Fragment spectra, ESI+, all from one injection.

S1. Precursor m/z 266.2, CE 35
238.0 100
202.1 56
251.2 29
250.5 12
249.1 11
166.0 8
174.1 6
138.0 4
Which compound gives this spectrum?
Best ion formula, uncertain: C13H32NO4+. This spectrum alone may not be enough to confirm it. Elutes at 23.2 min.

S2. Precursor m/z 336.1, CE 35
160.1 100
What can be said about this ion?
Best ion formula, uncertain: C16H18NO7+. This spectrum alone may not be enough to confirm it. Elutes at 23.4 min.

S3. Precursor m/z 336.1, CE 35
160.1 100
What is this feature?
Best ion formula, uncertain: C16H18NO7+. This spectrum alone may not be enough to confirm it. Elutes at 23.4 min.

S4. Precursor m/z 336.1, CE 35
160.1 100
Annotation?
Best ion formula, uncertain: C16H18NO7+. This spectrum alone may not be enough to confirm it. Elutes at 23.5 min.

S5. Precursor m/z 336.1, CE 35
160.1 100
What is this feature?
Best ion formula, uncertain: C16H18NO7+. This spectrum alone may not be enough to confirm it. Elutes at 23.5 min.

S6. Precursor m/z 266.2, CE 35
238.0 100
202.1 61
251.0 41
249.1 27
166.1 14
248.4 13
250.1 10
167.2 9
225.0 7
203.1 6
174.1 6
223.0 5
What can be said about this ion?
Best ion formula, uncertain: C13H32NO4+. This spectrum alone may not be enough to confirm it. Elutes at 23.6 min.

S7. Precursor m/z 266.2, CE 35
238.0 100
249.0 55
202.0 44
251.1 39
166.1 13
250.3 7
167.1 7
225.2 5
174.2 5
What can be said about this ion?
Best ion formula, uncertain: C13H32NO4+. This spectrum alone may not be enough to confirm it. Elutes at 23.8 min.

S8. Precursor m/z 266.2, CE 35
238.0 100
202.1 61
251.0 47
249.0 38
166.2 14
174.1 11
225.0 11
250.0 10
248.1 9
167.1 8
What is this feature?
Best ion formula, uncertain: C13H32NO4+. This spectrum alone may not be enough to confirm it. Elutes at 23.9 min.
